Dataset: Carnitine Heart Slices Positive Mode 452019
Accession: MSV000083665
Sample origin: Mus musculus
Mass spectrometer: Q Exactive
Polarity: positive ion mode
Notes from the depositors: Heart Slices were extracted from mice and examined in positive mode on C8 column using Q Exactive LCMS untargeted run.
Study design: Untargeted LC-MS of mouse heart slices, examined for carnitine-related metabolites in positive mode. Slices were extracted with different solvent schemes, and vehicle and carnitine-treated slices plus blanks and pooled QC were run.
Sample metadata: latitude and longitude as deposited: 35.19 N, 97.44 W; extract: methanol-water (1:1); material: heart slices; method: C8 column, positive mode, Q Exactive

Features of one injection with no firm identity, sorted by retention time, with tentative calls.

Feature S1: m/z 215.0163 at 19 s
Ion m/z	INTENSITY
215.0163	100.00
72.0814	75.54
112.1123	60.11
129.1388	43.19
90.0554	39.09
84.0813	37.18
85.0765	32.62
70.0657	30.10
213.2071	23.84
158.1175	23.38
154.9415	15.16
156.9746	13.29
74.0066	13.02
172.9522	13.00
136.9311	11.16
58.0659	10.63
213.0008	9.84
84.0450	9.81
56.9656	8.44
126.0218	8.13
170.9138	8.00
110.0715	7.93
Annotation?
No confident formula. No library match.

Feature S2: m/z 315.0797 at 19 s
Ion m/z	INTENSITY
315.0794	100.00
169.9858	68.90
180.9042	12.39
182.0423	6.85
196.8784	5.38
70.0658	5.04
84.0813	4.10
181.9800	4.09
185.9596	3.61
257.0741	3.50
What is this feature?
Tentatively EDTA, O=C(O)CN(CCN(CC(=O)O)CC(=O)O)CC(=O)O (C10H16N2O8, [M+Na]+).
Structure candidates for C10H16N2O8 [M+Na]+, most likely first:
EDTA, O=C(O)CN(CCN(CC(=O)O)CC(=O)O)CC(=O)O (0.70)
O=CC(O)N(CCN(CC(=O)O)CC(=O)O)CC(=O)O (0.03)
not listed (0.27)
Peak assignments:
315.0794 precursor
257.0741 C8H14N2NaO6+ (loss of C2H2O2)
182.0423 C6H9NNaO4+ (loss of C4H7NO4)
84.0813 C5H10N+
70.0658 C4H8N+

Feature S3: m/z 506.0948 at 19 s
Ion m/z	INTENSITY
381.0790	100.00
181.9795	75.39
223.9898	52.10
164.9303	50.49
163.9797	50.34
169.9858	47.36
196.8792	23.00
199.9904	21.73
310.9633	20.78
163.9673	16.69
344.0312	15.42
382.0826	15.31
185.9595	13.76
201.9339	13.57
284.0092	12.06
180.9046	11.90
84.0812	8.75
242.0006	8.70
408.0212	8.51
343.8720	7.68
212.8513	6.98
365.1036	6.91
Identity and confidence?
Low-mass fragments fit 84.0812 C5H10N+. No confident formula. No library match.

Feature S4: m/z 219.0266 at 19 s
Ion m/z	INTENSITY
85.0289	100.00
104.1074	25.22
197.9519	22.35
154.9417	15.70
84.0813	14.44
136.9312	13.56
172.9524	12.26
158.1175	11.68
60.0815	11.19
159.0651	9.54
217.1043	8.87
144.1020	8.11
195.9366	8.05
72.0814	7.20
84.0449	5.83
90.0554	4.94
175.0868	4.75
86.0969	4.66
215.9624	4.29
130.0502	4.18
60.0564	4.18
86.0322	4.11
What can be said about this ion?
Low-mass fragments fit 85.0289 C4H5O2+, 84.0449 C4H6NO+. No confident formula. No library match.

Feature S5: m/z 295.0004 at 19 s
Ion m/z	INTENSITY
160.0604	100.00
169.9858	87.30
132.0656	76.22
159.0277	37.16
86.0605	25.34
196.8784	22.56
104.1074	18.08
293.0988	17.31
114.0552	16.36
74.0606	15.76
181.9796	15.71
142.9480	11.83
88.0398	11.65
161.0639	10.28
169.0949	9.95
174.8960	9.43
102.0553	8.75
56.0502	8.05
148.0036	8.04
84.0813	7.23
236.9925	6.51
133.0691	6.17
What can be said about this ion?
Low-mass fragments fit 88.0398 C3H6NO2+, 86.0605 C4H8NO+, 84.0813 C5H10N+, 74.0606 C3H8NO+, 56.0502 C3H6N+. No confident formula. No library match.

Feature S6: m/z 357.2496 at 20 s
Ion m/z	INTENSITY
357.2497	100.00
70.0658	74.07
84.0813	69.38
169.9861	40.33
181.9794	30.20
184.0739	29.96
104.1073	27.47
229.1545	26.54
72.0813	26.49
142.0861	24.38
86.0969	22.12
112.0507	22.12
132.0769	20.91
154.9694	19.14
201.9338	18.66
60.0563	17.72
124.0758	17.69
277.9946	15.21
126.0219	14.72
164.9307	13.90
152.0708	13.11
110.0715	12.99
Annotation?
Low-mass fragments fit 112.0507 C4H6N3O+, 110.0715 C5H8N3+, 104.1073 C5H14NO+, 86.0969 C5H12N+, 84.0813 C5H10N+, 72.0813 C4H10N+, 70.0658 C4H8N+. No confident formula. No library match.

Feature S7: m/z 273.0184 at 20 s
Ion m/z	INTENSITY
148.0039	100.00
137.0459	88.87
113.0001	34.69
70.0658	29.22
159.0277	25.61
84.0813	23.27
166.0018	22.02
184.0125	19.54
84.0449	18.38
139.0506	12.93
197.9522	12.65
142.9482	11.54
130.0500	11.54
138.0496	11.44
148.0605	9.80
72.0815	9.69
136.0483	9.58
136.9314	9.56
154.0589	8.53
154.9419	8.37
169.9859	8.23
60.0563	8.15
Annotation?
Composition C4H14N2NaO6S2+; not identified further. This ion alone may not settle the call.

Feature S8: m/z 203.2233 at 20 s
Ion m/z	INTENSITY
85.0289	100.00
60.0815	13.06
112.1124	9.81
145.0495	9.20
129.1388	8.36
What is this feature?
Composition C10H27N4+; not identified further. Some main peaks are unassigned, so the spectrum may be mixed.

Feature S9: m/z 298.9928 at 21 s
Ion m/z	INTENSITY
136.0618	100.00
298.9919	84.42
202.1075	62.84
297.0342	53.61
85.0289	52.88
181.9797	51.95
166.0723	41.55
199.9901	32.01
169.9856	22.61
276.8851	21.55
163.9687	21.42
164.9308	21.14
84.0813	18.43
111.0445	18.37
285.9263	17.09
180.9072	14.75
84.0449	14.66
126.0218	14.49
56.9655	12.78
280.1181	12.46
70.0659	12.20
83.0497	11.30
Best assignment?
Low-mass fragments fit 85.0289 C4H5O2+, 84.0813 C5H10N+, 84.0449 C4H6NO+, 83.0497 C5H7O+, 70.0659 C4H8N+. No confident formula. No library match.

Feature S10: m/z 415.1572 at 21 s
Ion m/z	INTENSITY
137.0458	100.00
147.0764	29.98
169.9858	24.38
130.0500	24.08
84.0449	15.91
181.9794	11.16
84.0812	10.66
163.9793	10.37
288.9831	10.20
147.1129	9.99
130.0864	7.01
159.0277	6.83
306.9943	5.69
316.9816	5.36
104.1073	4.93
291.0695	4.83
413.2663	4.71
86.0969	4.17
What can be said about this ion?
Low-mass fragments fit 147.1129 C6H15N2O2+, 147.0764 C5H11N2O3+, 130.0500 C5H8NO3+, 84.0812 C5H10N+, 84.0449 C4H6NO+. Tentative formulas, best first: C15H23N6O8+ (73% of fragment height). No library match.

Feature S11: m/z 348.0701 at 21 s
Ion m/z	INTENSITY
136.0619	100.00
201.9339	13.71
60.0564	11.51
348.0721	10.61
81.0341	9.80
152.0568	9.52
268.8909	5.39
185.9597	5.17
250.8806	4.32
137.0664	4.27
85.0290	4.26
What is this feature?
Likely 3'-AMP, Nc1ncnc2c1ncn2C1OC(CO)C(OP(=O)(O)O)C1O or a close isomer (C10H14N5O7P, [M+H]+). Class: Purine nucleotides.
Structure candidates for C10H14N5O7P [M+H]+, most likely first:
2'-Adenylic acid, Nc1ncnc2c1ncn2C1OC(CO)C(O)C1OP(=O)(O)O (0.30)
3'-AMP, Nc1ncnc2c1ncn2C1OC(CO)C(OP(=O)(O)O)C1O (0.20)
adenosine 5'-monophosphate, Nc1ncnc2c1ncn2C1OC(COP(=O)(O)O)C(O)C1O (0.15)
Nc1ncnc2c1ncn2C1OC(CO)C2OP(O)(O)(O)OC21 (0.03)
Nc1ncnc2c1ncn2C1OC(CO)C(O)(P(=O)(O)O)C1O (0.03)
not listed (0.29)
Peak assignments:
348.0721 precursor
136.0619 C5H6N5+
85.0290 C4H5O2+
81.0341 C5H5O+

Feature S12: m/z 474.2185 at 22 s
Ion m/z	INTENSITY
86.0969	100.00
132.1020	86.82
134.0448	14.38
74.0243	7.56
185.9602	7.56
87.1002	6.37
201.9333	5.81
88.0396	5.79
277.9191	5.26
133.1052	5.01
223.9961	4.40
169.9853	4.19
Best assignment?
Low-mass fragments fit 88.0396 C3H6NO2+, 86.0969 C5H12N+, 74.0243 C2H4NO2+. No confident formula. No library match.

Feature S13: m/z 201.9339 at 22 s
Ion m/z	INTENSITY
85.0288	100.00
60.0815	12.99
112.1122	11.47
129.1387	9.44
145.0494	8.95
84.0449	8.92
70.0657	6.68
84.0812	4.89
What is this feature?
No confident formula. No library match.

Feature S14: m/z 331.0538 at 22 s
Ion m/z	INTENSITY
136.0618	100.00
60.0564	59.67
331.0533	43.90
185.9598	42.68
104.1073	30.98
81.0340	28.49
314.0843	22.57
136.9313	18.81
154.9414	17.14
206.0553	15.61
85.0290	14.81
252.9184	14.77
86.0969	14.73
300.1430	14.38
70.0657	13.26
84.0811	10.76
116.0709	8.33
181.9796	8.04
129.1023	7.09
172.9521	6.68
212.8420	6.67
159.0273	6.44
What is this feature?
[M+K]+ of C10H16N2O8, probably EDTA, O=C(O)CN(CCN(CC(=O)O)CC(=O)O)CC(=O)O. Class: Carboxylic acids and derivatives. This ion alone may not settle the call.
Peak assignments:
331.0533 precursor
136.0618 C4H10NO4+ (loss of C6H6KNO4)
129.1023 C6H13N2O+
116.0709 C5H10NO2+
104.1073 C5H14NO+
86.0969 C5H12N+
85.0290 C4H5O2+
84.0811 C5H10N+
81.0340 C5H5O+
70.0657 C4H8N+

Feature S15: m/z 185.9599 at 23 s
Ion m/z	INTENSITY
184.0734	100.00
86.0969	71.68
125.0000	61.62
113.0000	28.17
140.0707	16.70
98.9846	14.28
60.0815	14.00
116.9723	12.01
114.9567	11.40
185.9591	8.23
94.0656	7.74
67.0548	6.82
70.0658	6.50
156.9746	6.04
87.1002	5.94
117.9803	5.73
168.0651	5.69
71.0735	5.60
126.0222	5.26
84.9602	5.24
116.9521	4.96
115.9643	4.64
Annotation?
Likely inorganic or metal-containing ion. A better scan would help confirm this.

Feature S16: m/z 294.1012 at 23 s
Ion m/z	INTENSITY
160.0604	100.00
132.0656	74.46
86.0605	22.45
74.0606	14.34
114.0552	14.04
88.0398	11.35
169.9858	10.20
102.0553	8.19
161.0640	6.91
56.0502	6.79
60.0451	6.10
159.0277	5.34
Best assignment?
[M+H]+ of C10H16N2O8, probably EDTA, O=C(O)CN(CCN(CC(=O)O)CC(=O)O)CC(=O)O. Class: Carboxylic acids and derivatives. The selected precursor is its M+1 isotope peak.

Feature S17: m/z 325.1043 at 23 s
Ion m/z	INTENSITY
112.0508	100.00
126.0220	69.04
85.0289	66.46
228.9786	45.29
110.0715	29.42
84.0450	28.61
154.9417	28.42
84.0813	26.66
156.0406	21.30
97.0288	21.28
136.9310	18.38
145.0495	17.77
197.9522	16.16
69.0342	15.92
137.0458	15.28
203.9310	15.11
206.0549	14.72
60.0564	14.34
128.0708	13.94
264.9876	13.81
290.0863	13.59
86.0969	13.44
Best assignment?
Low-mass fragments fit 112.0508 C4H6N3O+, 110.0715 C5H8N3+, 97.0288 C5H5O2+, 86.0969 C5H12N+, 85.0289 C4H5O2+, 84.0813 C5H10N+, 84.0450 C4H6NO+, 69.0342 C4H5O+. No confident formula. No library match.

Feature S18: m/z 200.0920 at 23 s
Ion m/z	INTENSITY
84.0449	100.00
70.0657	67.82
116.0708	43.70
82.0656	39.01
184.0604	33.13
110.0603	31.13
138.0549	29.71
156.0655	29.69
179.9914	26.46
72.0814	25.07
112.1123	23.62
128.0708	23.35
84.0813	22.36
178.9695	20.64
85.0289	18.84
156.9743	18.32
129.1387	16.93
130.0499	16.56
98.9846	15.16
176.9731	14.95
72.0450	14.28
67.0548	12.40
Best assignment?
Ion formula probably C9H14NO4+.
Peak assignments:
184.0604 C8H10NO4+ (loss of CH4)
156.0655 C7H10NO3+ (loss of C2H4O)
138.0549 C7H8NO2+ (loss of C2H6O2)
130.0499 C5H8NO3+ (loss of C4H6O)
128.0708 C6H10NO2+ (loss of C3H4O2)
116.0708 C5H10NO2+ (loss of C4H4O2)
112.1123 C7H14N+ (loss of C2O4)
110.0603 C6H8NO+ (loss of C3H6O3)
85.0289 C4H5O2+ (loss of C5H9NO2)
84.0813 C5H10N+ (loss of C4H4O4)
84.0449 C4H6NO+ (loss of C5H8O3)
82.0656 C5H8N+ (loss of C4H6O4)
72.0814 C4H10N+ (loss of C5H4O4)
72.0450 C3H6NO+ (loss of C6H8O3)
70.0657 C4H8N+ (loss of C5H6O4)
67.0548 C5H7+ (loss of C4H7NO4)

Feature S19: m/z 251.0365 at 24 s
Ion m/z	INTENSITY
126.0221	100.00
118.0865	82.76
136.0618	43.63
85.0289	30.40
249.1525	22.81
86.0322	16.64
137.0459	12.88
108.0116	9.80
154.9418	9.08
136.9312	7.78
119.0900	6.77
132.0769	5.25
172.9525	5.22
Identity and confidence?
[2M+H]+ of C2H7NO3S, probably Taurine, NCCS(=O)(=O)O. This ion alone may not settle the call.
Peak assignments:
136.0618 C4H10NO4+ (loss of H5NO2S2)
126.0221 C2H8NO3S+ (loss of C2H7NO3S)
108.0116 C2H6NO2S+ (loss of C2H9NO4S)
85.0289 C4H5O2+ (loss of H10N2O4S2)

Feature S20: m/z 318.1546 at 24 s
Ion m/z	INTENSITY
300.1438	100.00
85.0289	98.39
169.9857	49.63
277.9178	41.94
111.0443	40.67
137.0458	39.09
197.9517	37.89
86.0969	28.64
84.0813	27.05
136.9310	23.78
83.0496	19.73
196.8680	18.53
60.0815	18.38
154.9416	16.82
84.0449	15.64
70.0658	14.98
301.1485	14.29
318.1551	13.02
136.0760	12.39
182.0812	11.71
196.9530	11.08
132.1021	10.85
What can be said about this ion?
Tentatively the lipid CAR 7:2;O3 (C14H23NO7, [M+H]+).
Peak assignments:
318.1551 precursor
300.1438 C14H22NO6+ (loss of H2O)
182.0812 C9H12NO3+ (loss of C5H12O4)
137.0458 C4H9O5+ (loss of C10H15NO2)
136.0760 C8H10NO+ (loss of C6H14O6)
132.1021 C6H14NO2+ (loss of C8H10O5)
111.0443 C6H7O2+
86.0969 C5H12N+
85.0289 C4H5O2+
84.0813 C5H10N+
84.0449 C4H6NO+
83.0496 C5H7O+
70.0658 C4H8N+
60.0815 C3H10N+

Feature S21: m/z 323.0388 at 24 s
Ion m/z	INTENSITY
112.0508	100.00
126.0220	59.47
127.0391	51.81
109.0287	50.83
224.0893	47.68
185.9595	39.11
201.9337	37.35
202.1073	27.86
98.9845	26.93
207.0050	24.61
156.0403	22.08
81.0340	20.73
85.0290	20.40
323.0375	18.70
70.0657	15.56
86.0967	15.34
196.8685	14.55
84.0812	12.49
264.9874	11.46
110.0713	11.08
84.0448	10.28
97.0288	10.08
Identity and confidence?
Low-mass fragments fit 112.0508 C4H6N3O+, 110.0713 C5H8N3+, 109.0287 C6H5O2+, 97.0288 C5H5O2+, 86.0967 C5H12N+, 85.0290 C4H5O2+, 84.0812 C5H10N+, 84.0448 C4H6NO+, 81.0340 C5H5O+, 70.0657 C4H8N+. No confident formula. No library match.

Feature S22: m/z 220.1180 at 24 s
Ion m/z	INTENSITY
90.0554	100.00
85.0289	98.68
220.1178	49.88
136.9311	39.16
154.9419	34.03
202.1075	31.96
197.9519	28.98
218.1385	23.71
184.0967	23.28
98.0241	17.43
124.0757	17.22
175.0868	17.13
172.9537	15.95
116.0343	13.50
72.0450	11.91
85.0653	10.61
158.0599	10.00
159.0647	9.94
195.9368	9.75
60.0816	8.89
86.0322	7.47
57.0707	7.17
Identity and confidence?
[M+H]+ of C9H17NO5, probably pantothenic acid, CC(C)(CO)C(O)C(=O)NCCC(=O)O. Class: Organooxygen compounds.
Structure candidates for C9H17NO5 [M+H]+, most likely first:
pantothenic acid, CC(C)(CO)C(O)C(=O)NCCC(=O)O (0.85)
not listed (0.15)
Peak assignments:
220.1178 precursor
202.1075 C9H16NO4+ (loss of H2O)
184.0967 C9H14NO3+ (loss of 2 H2O)
159.0647 C7H11O4+ (loss of C2H7NO)
124.0757 C7H10NO+ (loss of C2H8O4)
116.0343 C4H6NO3+ (piece *C(=O)NCCC(=O)O)
98.0241 C4H4NO2+ (loss of C5H14O3)
90.0554 C3H8NO2+ (loss of C6H10O3)
85.0653 C5H9O+ (loss of C4H9NO4)
85.0289 C4H5O2+ (loss of C5H13NO3)
72.0450 C3H6NO+ (loss of C6H12O4)
60.0816 C3H10N+ (loss of C6H8O5)
57.0707 C4H9+ (loss of C5H9NO5)
